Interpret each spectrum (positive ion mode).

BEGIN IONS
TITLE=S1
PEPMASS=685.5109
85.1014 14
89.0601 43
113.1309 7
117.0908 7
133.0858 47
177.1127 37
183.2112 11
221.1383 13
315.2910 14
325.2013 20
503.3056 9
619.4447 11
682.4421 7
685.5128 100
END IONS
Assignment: Tentatively CCCCCCCCCCCCCOCCOCCOCCOCCOCCOCCOCCOCCOCCOCCOCCO or a related isomer (C35H72O12, [M+H]+). Class: Organooxygen compounds. Retention time: 396 s.
Structure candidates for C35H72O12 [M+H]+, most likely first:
- CCCCCCCCCCCCCOCCOCCOCCOCCOCCOCCOCCOCCOCCOCCOCCO (0.37)
- CC(C)CCCCCCCCCCOCCOCCOCCOCCOCCOCCOCCOCCOCCOCCOCCO (0.04)
- other (0.59)
Peak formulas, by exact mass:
- 85.1014: C6H13+
- 89.0601: C4H9O2+
- 117.0908: C6H13O2+
- 133.0858: C6H13O3+
- 177.1127: C8H17O4+
- 183.2112: C13H27+
- 221.1383: C10H21O5+
- 325.2013: C18H29O5+
- 503.3056: C22H47O12+
- 685.5128: precursor

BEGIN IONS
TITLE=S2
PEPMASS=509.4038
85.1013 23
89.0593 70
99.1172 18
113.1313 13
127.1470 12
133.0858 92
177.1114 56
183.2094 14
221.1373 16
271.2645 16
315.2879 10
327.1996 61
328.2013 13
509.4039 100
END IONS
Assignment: Ion C27H57O8+, likely [M+H]+ of C27H56O8; structure open. Retention time: 400 s.
Structure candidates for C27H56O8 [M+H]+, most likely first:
- CCCCCCCCCCCCCOCCOCCOCCOCCOCCOCCOCCO (0.27)
- CC(C)CCCCCCCCCCOCCOCCOCCOCCOCCOCCOCCO (0.11)
- other (0.62)
Peak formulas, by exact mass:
- 85.1013: C6H13+
- 99.1172: C7H15+
- 127.1470: C9H19+
- 183.2094: C13H27+
- 315.2879: C19H39O3+
- 327.1996: C14H31O8+
- 509.4039: precursor

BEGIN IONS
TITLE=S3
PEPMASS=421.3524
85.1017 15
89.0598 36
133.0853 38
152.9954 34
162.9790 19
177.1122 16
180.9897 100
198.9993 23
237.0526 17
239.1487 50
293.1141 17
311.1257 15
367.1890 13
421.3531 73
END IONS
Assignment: Ion C23H49O6+, likely [M+H]+ of C23H48O6; structure open. Much of the strong signal is not assigned to this ion. Retention time: 401 s.

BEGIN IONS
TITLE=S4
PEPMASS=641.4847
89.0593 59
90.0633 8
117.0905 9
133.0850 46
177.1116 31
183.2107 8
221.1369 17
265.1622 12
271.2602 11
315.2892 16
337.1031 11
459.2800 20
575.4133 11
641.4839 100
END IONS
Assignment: Tentatively C13-Alcohol-10-ethoxylate, CCCCCCCCCCCCCOCCOCCOCCOCCOCCOCCOCCOCCOCCOCCO or a related isomer (C33H68O11, [M+H]+). Class: Organooxygen compounds. Retention time: 404 s.
Structure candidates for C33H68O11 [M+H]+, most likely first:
- C13-Alcohol-10-ethoxylate, CCCCCCCCCCCCCOCCOCCOCCOCCOCCOCCOCCOCCOCCOCCO (0.34)
- CC(C)CCCCCCCCCCOCCOCCOCCOCCOCCOCCOCCOCCOCCOCCO (0.03)
- other (0.63)
Peak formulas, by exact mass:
- 89.0593: C4H9O2+
- 117.0905: C6H13O2+
- 133.0850: C6H13O3+
- 177.1116: C8H17O4+
- 183.2107: C13H27+
- 221.1369: C10H21O5+
- 315.2892: C19H39O3+
- 459.2800: C20H43O11+
- 575.4133: C31H59O9+ (loss of C2H10O2)
- 641.4839: precursor

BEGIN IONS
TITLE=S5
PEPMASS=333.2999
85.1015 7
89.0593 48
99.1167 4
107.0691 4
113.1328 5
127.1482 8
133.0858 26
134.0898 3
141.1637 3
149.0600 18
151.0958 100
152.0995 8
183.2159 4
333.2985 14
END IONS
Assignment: Tentatively 2-[2-(2-tridecoxyethoxy)ethoxy]ethanol, CCCCCCCCCCCCCOCCOCCOCCO or a related isomer (C19H40O4, [M+H]+). Class: Organooxygen compounds. Retention time: 409 s.
Structure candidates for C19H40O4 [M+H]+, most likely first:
- 2-[2-(2-tridecoxyethoxy)ethoxy]ethanol, CCCCCCCCCCCCCOCCOCCOCCO (0.41)
- other (0.59)
Peak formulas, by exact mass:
- 85.1015: C6H13+
- 99.1167: C7H15+
- 113.1328: C8H17+
- 127.1482: C9H19+
- 151.0958: C6H15O4+
- 333.2985: precursor

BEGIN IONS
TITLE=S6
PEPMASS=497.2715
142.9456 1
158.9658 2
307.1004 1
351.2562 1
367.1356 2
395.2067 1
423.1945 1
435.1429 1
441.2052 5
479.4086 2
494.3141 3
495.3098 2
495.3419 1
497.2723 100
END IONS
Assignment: Ion formula probably C28H42NaO4S+. This scan alone may not settle the call. Retention time: 410 s.

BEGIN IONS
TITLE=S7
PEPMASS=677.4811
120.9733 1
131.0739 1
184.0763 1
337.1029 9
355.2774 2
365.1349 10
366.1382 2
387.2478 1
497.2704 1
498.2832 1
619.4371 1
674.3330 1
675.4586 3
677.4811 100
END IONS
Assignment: Ion formula probably C34H70NaO11+. Another ion of the same compound would help confirm this. Retention time: 411 s.

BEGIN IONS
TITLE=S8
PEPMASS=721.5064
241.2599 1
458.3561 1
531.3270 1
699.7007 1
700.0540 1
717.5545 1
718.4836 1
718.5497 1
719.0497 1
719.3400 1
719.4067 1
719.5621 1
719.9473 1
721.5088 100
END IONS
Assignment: Ion formula probably C36H74NaO12+. Another ion of the same compound would help confirm this. Retention time: 416 s.

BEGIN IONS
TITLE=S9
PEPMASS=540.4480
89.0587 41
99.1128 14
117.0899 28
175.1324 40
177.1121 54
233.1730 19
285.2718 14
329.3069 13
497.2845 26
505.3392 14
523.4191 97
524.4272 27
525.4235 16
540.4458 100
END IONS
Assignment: Ion C28H62NO8+, likely [M+NH4]+ of C28H58O8; structure open. This scan alone may not settle the call. Retention time: 420 s.
Structure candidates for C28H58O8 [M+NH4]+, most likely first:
- CCCCCCCCCCCCCCOCCOCCOCCOCCOCCOCCOCCO (0.24)
- CCCCCCCCOCCOCCOCCOCCOCCOCCOCCOCCCCCC (0.03)
- other (0.73)
Peak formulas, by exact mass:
- 117.0899: C6H13O2+
- 175.1324: C9H19O3+
- 523.4191: C28H59O8+ (loss of NH3)
- 540.4458: precursor

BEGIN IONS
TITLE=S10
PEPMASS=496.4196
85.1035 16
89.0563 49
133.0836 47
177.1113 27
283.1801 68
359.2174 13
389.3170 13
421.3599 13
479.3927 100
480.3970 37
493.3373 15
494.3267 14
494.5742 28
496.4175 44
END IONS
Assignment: Ion C26H58NO7+, likely [M+NH4]+ of C26H54O7; structure open. Much of the strong signal is not assigned to this ion. Retention time: 421 s.

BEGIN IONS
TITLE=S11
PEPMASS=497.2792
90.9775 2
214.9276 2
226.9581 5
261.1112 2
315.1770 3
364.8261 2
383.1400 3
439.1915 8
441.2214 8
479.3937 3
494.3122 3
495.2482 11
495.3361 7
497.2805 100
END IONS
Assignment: Ion formula probably C28H43NaO4P+. Another ion of the same compound would help confirm this. Retention time: 426 s.

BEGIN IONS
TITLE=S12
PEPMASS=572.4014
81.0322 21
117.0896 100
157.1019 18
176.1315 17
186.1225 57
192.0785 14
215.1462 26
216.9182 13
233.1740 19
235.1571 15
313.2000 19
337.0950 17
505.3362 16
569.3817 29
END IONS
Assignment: Ion formula probably C27H58NO11+. The call may need more than this one scan. Retention time: 432 s.

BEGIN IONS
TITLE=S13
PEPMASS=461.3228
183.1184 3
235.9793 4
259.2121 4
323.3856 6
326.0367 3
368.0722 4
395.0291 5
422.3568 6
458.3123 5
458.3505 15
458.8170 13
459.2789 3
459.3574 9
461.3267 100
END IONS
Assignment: Ion formula probably C28H45O5+. This scan alone may not settle the call. Retention time: 432 s.

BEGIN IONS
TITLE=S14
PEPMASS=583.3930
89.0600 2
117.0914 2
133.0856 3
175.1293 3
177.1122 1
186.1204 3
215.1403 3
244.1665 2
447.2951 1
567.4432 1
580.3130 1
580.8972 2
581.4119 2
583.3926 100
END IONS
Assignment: Ion formula probably C34H56NaO6+. Another ion of the same compound would help confirm this. Retention time: 433 s.

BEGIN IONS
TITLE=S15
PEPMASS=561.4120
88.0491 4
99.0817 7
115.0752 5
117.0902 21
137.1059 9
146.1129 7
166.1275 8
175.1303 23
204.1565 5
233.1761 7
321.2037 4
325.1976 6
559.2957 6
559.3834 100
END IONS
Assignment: Ion formula probably C34H57O6+. This scan alone may not settle the call. Much of the strong signal is not assigned to this ion. Retention time: 434 s.

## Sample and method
Organism: Homo sapiens
Acquired on: maXis
Preparation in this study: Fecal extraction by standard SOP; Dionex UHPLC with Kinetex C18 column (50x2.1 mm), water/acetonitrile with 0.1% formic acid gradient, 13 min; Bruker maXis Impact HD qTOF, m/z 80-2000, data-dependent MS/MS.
Material: feces
Dataset: Danone fermentation study
Tags: fecal, fermentation, fermented foods
